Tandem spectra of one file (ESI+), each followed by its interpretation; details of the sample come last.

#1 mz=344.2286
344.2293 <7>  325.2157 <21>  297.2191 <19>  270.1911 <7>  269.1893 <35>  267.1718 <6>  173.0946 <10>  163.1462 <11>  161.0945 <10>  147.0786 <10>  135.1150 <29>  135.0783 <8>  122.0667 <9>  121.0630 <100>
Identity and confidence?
By mass alone: 163.1462 C12H19+, 135.1150 C10H15+. Formula: undetermined. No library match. Retention 308 s.

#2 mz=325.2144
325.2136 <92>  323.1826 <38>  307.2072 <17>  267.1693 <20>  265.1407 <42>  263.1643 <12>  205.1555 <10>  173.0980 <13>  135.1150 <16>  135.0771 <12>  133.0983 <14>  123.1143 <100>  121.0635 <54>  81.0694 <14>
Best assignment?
The ion is C22H29O2+. A better scan would help confirm this. Retention 308 s.
Structure candidates for C22H28O2 [M+H]+, most likely first: CC12C=CC(=O)C=C1CCC1C2CCC2(C)C1CCC21CCC1=O, p=0.08; COc1ccc2c(c1)CCC1C2CCC2(C)C3(O)CC4C(C3C)C142, p=0.04; C#CC1(O)CCC2C3CCc4cc(OC)ccc4C3C(C)CC21C, p=0.03; C#CC1(O)CCC2C3CCc4cc(OC)ccc4C3CCC21CC, p=0.03; other, p=0.82
Peak assignments: 81.0694: C6H9+; 121.0635: C8H9O+; 123.1143: C9H15+; 133.0983: C10H13+; 135.1150: C10H15+; 205.1555: C14H21O+; 267.1693: C19H23O+; 325.2136: precursor

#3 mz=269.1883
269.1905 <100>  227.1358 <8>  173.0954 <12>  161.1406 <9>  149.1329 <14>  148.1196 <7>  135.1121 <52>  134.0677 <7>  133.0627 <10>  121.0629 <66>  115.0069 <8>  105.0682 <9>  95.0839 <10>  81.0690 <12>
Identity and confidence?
By mass alone: 81.0690 C6H9+. Formula: undetermined. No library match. Retention 308 s.

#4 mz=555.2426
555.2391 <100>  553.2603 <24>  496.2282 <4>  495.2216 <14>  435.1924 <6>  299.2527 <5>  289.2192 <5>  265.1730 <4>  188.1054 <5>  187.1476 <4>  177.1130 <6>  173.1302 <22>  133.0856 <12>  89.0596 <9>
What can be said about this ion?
Tentative composition C27H39O12+. A better scan would help confirm this. Retention 310 s.

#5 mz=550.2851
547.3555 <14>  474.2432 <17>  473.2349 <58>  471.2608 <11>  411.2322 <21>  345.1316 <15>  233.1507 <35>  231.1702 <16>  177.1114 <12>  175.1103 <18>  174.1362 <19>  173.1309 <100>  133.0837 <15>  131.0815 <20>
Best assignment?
Tentative composition C25H44NO12+. A better scan would help confirm this. Retention 310 s.
Peak assignments: 133.0837: C6H13O3+; 173.1309: C13H17+; 175.1103: C12H15O+; 177.1114: C8H17O4+; 231.1702: C16H23O+; 233.1507: C15H21O2+; 411.2322: C22H35O7+; 473.2349: C23H37O10+

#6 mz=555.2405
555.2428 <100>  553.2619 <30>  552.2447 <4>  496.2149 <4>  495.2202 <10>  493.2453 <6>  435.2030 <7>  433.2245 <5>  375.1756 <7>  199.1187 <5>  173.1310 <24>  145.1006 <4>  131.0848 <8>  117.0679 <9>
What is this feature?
Losses from the precursor: C2H4O2 to 495.2202, C6H12O6 to 375.1756. By mass alone: 173.1310 C13H17+, 145.1006 C11H13+, 131.0848 C10H11+. Formula: undetermined. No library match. Retention 311 s.

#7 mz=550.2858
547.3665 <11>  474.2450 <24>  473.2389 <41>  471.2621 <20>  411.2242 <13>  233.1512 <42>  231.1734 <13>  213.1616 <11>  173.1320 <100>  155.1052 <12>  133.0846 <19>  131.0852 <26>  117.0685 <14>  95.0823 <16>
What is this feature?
Tentative composition C25H44NO12+. A better scan would help confirm this. Retention 311 s.
Peak assignments: 117.0685: C9H9+; 131.0852: C10H11+; 133.0846: C6H13O3+; 155.1052: C9H15O2+; 213.1616: C16H21+; 231.1734: C16H23O+; 233.1512: C15H21O2+; 474.2450: C19H40NO12+

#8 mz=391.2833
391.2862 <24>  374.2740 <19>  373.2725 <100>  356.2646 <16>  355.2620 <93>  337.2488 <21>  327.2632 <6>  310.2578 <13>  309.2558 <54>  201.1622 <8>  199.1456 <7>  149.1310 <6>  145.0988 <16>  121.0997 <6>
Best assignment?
Tentatively 12-Ketolithocholic acid, CC(CCC(=O)O)C1CCC2C3CCC4CC(O)CCC4(C)C3CC(=O)C12C (C24H38O4, [M+H]+). Retention 312 s.

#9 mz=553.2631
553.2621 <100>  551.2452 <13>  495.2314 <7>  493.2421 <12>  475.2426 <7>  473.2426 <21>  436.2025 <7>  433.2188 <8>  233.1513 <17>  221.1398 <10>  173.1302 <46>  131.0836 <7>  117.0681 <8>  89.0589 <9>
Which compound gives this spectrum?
Tentative composition C28H41O11+. A better scan would help confirm this. Retention 313 s.
Structure candidates for C28H40O11 [M+H]+, most likely first: C=C1C(O)CC(OC(C)=O)C2(C)C(OC(C)=O)C(O)C3(O)C(C)=C(OC(C)=O)CC(C(OC(C)=O)C12)C3(C)C, p=0.08; COC(=O)OC1CCC2(C)C(=CC(OC(=O)OC)C3C2C(OC(=O)OC)CC2(C)C3CCC23CCC(O)O3)C1, p=0.04; other, p=0.88
Peak assignments: 89.0589: C4H9O2+; 117.0681: C9H9+; 131.0836: C10H11+; 173.1302: C13H17+; 233.1513: C15H21O2+; 433.2188: C24H33O7+; 553.2621: precursor

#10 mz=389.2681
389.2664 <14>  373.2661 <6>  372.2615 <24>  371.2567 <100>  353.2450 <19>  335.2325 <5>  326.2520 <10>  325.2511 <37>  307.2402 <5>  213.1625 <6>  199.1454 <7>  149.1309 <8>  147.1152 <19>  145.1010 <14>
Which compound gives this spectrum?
Tentatively 3,12-Diketocholanic acid, CC(CCC(=O)O)C1CCC2C3CCC4CC(=O)CCC4(C)C3CC(=O)C12C or a related isomer (C24H36O4, [M+H]+). Likely class: Steroids and steroid derivatives. Retention 314 s.
Structure candidates for C24H36O4 [M+H]+, most likely first: 3,12-Diketocholanic acid, CC(CCC(=O)O)C1CCC2C3CCC4CC(=O)CCC4(C)C3CC(=O)C12C, p=0.32; 7,12-Dioxo-5beta-cholan-24-oic acid, CC(CCC(=O)O)C1CCC2C3C(=O)CC4CCCCC4(C)C3CC(=O)C12C, p=0.05; other, p=0.63
Peak assignments: 147.1152: C11H15+; 149.1309: C11H17+; 199.1454: C15H19+; 213.1625: C16H21+; 307.2402: C23H31+; 325.2511: C23H33O+; 335.2325: C24H31O+; 353.2450: C24H33O2+; 371.2567: C24H35O3+; 389.2664: precursor

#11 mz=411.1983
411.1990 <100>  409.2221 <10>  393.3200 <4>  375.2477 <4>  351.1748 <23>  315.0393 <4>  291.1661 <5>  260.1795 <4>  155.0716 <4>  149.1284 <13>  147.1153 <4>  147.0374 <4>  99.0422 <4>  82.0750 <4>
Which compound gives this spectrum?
Losses from the precursor: C2H4O2 to 351.1748. By mass alone: 147.1153 C11H15+. Formula: undetermined. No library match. Retention 314 s.

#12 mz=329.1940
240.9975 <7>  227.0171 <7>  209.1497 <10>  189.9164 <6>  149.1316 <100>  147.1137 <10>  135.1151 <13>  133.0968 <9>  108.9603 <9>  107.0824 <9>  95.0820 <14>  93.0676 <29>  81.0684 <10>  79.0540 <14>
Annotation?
Ion C17H29O6+, likely [M+H]+ of C17H28O6; structure open. Retention 314 s.
Peak assignments: 79.0540: C6H7+; 81.0684: C6H9+; 93.0676: C7H9+; 135.1151: C10H15+; 149.1316: C11H17+; 209.1497: C13H21O2+

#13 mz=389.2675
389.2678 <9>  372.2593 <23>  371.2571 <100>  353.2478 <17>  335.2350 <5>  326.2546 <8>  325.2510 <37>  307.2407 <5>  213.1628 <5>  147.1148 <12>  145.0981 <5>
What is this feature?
The ion is C24H37O4+. Retention 314 s.

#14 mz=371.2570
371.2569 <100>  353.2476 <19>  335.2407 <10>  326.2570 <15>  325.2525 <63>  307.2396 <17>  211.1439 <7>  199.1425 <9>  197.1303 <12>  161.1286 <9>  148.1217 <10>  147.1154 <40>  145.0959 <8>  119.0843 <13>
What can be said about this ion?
The ion is C24H35O3+. Retention 315 s.

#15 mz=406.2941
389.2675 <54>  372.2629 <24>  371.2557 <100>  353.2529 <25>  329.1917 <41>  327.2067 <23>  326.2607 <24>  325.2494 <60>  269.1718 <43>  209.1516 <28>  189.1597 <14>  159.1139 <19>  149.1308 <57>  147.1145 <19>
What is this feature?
Tentative composition C24H40NO4+. Retention 315 s.
Structure candidates for C24H36O4 [M+NH4]+, most likely first: 3,12-Diketocholanic acid, CC(CCC(=O)O)C1CCC2C3CCC4CC(=O)CCC4(C)C3CC(=O)C12C, p=0.10; 3,7-Diketocholanic acid, CC(CCC(=O)O)C1CCC2C3C(=O)CC4CC(=O)CCC4(C)C3CCC12C, p=0.05; other, p=0.85
Peak assignments: 147.1145: C11H15+; 149.1308: C11H17+; 159.1139: C12H15+; 209.1516: C13H21O2+; 269.1718: C15H25O4+; 325.2494: C23H33O+; 371.2557: C24H35O3+

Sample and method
Sample origin: Homo sapiens
Instrument: maXis
Study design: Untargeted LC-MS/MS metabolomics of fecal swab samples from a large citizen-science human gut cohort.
Clinical group: unhealthy (not otherwise specified)
Material: feces
Extract: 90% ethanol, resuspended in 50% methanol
Title: AmericanGut3K dataset
